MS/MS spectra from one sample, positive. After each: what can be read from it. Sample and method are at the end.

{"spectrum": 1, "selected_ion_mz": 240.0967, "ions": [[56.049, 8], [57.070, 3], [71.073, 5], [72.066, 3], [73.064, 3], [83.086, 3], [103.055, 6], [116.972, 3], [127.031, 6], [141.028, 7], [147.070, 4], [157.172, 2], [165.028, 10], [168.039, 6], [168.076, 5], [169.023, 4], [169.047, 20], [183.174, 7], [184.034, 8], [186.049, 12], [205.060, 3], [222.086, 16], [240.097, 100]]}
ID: Neutral losses: H2O to 222.086, H2O + NH3 to 205.060, C4H8 to 184.034. Fragments with one fitting formula: 83.086 C6H11+, 57.070 C4H9+, 56.049 C3H6N+. No confident formula. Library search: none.

{"spectrum": 2, "selected_ion_mz": 132.0769, "ions": [[72.081, 6], [86.071, 2, "C3H8N3+ loss of CH2O2"], [88.076, 1], [90.055, 34, "C3H8NO2+ loss of CH2N2"], [114.067, 4, "C4H8N3O+ loss of H2O"], [115.050, 2, "C4H7N2O2+ loss of NH3"], [132.077, 100, "precursor"]]}
ID: [M+H]+ of C4H9N3O2, probably Creatine, CN(CC(=O)O)C(=N)N. Estimated probability 0.83.
Possible structures for C4H9N3O2 [M+H]+ (probability): Creatine, CN(CC(=O)O)C(=N)N: 83%; other: 17%

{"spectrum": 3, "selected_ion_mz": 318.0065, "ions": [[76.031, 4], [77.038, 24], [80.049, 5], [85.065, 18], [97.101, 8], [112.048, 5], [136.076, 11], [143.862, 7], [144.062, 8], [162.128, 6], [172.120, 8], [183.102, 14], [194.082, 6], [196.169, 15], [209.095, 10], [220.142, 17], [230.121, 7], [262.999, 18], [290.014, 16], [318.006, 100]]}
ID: Fragments with one fitting formula: 97.101 C7H13+, 85.065 C5H9O+, 80.049 C5H6N+, 77.038 C6H5+. No confident formula. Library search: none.

{"spectrum": 4, "selected_ion_mz": 126.0916, "ions": [[55.054, 1, "C4H7+ loss of C3H5NO"], [56.050, 1, "C3H6N+ loss of C4H6O"], [83.086, 1, "C6H11+ loss of HNCO"], [98.060, 6, "C5H8NO+ loss of C2H4"], [126.091, 100, "precursor"]]}
ID: Likely formula C7H11NO ([M+H]+, ion C7H12NO+). Estimated probability 0.89.

{"spectrum": 5, "selected_ion_mz": 204.1386, "ions": [[72.045, 3, "C3H6NO+"], [73.028, 2], [77.041, 2], [90.055, 5], [105.069, 3, "C8H9+ loss of C5H9NO"], [116.951, 1], [120.088, 2], [132.076, 2], [144.094, 2], [145.101, 1, "C11H13+ loss of C2H5NO"], [158.094, 1], [160.112, 2, "C11H14N+ loss of C2H4O"], [162.091, 2, "C10H12NO+ loss of C3H6"], [162.129, 19, "C11H16N+ loss of C2H2O"], [186.110, 3], [187.072, 1], [190.965, 2], [204.138, 100, "precursor"]]}
ID: Likely formula C13H17NO ([M+H]+, ion C13H18NO+). Estimated probability 0.84.

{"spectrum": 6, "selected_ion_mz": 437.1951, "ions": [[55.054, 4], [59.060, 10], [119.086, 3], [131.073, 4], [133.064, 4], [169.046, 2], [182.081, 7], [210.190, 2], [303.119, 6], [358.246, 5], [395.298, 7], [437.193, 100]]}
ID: Fragments with one fitting formula: 119.086 C9H11+, 59.060 C2H7N2+, 55.054 C4H7+. No confident formula. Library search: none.

{"spectrum": 7, "selected_ion_mz": 253.0974, "ions": [[123.081, 8], [153.140, 2], [180.081, 83, "C13H10N+ loss of C2H3NO2"], [182.097, 22, "C13H12N+ loss of C2HNO2"], [208.075, 6, "C14H10NO+ loss of CH3NO"], [210.091, 100, "C14H12NO+ loss of HNCO"], [219.120, 5], [236.071, 56, "C15H10NO2+ loss of NH3"], [253.097, 4, "precursor"]]}
ID: Tentatively Oxcarbazepine, NC(=O)N1c2ccccc2CC(=O)c2ccccc21 (C15H12N2O2, [M+H]+). Likely class: Benzazepines. Estimated probability 0.60.
Possible structures for C15H12N2O2 [M+H]+ (probability): Oxcarbazepine, NC(=O)N1c2ccccc2CC(=O)c2ccccc21: 60%; Carbamazepine-10,11-epoxide, NC(=O)N1c2ccccc2C2OC2c2ccccc21: 19%; other: 21%

{"spectrum": 8, "selected_ion_mz": 304.1549, "ions": [[54.034, 19, "C3H4N+"], [57.069, 7, "C4H9+"], [69.070, 24, "C5H9+"], [80.013, 13, "C4H2NO+"], [81.044, 22], [84.081, 12, "C5H10N+"], [89.059, 11], [96.089, 9], [148.076, 12, "C9H10NO+"], [178.159, 27], [180.121, 63], [182.118, 100, "C10H16NO2+"], [182.191, 6], [188.096, 17], [230.247, 18], [281.119, 10], [304.155, 74, "precursor"]]}
ID: Tentatively Cocaine, COC(=O)C1C(OC(=O)c2ccccc2)CC2CCC1N2C or a related isomer (C17H21NO4, [M+H]+). Estimated probability 0.60.
Possible structures for C17H21NO4 [M+H]+ (probability): Cocaine, COC(=O)C1C(OC(=O)c2ccccc2)CC2CCC1N2C: 39%; CCOC(=O)C1C2CCC(CC1OC(=O)c1ccccc1)N2: 12%; CC(=O)OC1CC2CC(OC(=O)c3ccccc3)CC1N2C: 4%; other: 45%

{"spectrum": 9, "selected_ion_mz": 227.1252, "ions": [[86.071, 17, "C3H8N3+"], [114.066, 100, "C4H8N3O+"]]}
ID: The ion is C8H15N6O2+. Estimated probability 0.99.

{"spectrum": 10, "selected_ion_mz": 105.0702, "ions": [[77.039, 3, "C6H5+ loss of C2H4"], [79.054, 5, "C6H7+ loss of C2H2"], [95.049, 1], [103.054, 7], [105.070, 100, "precursor"]]}
ID: The ion is C8H9+. Estimated probability 1.00.

{"spectrum": 11, "selected_ion_mz": 154.0589, "ions": [[75.099, 8], [81.034, 3], [106.147, 5], [126.093, 8], [136.048, 100, "C4H7N3NaO+ loss of H2O"], [137.056, 3], [154.058, 10, "precursor"]]}
ID: Tentatively Creatine, CN(CC(=O)O)C(=N)N (C4H9N3O2, [M+Na]+). Likely class: Carboxylic acids and derivatives. Estimated probability 0.53.
Possible structures for C4H9N3O2 [M+Na]+ (probability): Creatine, CN(CC(=O)O)C(=N)N: 53%; 3-Guanidinopropionic acid, NC(N)=NCCC(=O)O: 6%; other: 41%

{"spectrum": 12, "selected_ion_mz": 370.2962, "ions": [[57.070, 10, "C4H9+"], [57.935, 3], [60.081, 21, "C3H10N+"], [69.070, 3], [71.086, 5, "C5H11+"], [82.073, 3], [84.089, 2], [85.028, 100, "C4H5O2+"], [93.070, 4, "C7H9+"], [95.085, 5, "C7H11+"], [97.066, 3], [97.101, 7, "C7H13+"], [109.101, 6, "C8H13+"], [121.101, 7, "C9H13+"], [126.071, 7], [129.091, 4], [135.117, 3], [136.076, 2], [140.070, 3], [147.065, 6, "C6H11O4+"], [171.138, 5, "C10H19O2+"], [191.104, 3], [253.129, 6], [270.242, 2], [327.204, 4], [330.048, 2], [335.294, 10], [370.295, 26, "precursor"]]}
ID: Likely formula C21H40NO4 ([M]+, ion C21H40NO4+). Likely class: Fatty Acyls. Estimated probability 0.82.

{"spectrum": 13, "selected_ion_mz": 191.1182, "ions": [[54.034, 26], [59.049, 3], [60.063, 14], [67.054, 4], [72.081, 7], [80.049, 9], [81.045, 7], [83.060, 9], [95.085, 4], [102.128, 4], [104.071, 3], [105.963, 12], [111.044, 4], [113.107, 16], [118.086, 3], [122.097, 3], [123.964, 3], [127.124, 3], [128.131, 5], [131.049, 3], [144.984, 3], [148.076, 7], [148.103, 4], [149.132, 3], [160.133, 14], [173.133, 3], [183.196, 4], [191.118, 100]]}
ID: Likely formula C11H14N2O ([M+H]+, ion C11H15N2O+).

{"spectrum": 14, "selected_ion_mz": 437.1499, "ions": [[59.060, 8, "C2H7N2+"], [73.029, 14, "C3H5O2+"], [79.054, 3], [95.086, 6, "C7H11+"], [115.055, 3], [138.052, 9], [155.071, 13], [156.074, 7], [180.081, 19, "C13H10N+"], [190.065, 29, "C14H8N+"], [191.073, 3], [205.076, 24, "C14H9N2+"], [206.084, 24, "C14H10N2+•"], [207.092, 100, "C14H11N2+"], [207.174, 13], [222.746, 7], [261.797, 9], [272.921, 4], [315.762, 11], [317.019, 4], [324.200, 9]]}
ID: Likely Losartan carboxylic acid, CCCCc1nc(Cl)c(C(=O)O)n1Cc1ccc(-c2ccccc2-c2nn[nH]n2)cc1 or a close isomer (C22H21ClN6O2, [M+H]+). Likely class: Azoles. Estimated probability 0.88.
Possible structures for C22H21ClN6O2 [M+H]+ (probability): Losartan carboxylic acid, CCCCc1nc(Cl)c(C(=O)O)n1Cc1ccc(-c2ccccc2-c2nn[nH]n2)cc1: 39%; other: 61%

{"spectrum": 15, "selected_ion_mz": 459.2814, "ions": [[53.997, 8], [57.033, 3], [59.060, 10], [60.045, 7], [65.038, 18, "C5H5+"], [84.044, 5], [87.044, 3], [89.060, 100, "C4H9O2+ from *CCOCCO"], [91.055, 7], [130.158, 5], [131.073, 5], [133.086, 70, "C6H13O3+ from *CCOCCOCCO"], [134.097, 9], [157.101, 6, "C12H13+"], [229.080, 8]]}
ID: [M+H]+ of C20H42O11, probably decaethylene glycol, OCCOCCOCCOCCOCCOCCOCCOCCOCCOCCO. Estimated probability 0.87.
Possible structures for C20H42O11 [M+H]+ (probability): decaethylene glycol, OCCOCCOCCOCCOCCOCCOCCOCCOCCOCCO: 87%; other: 13%
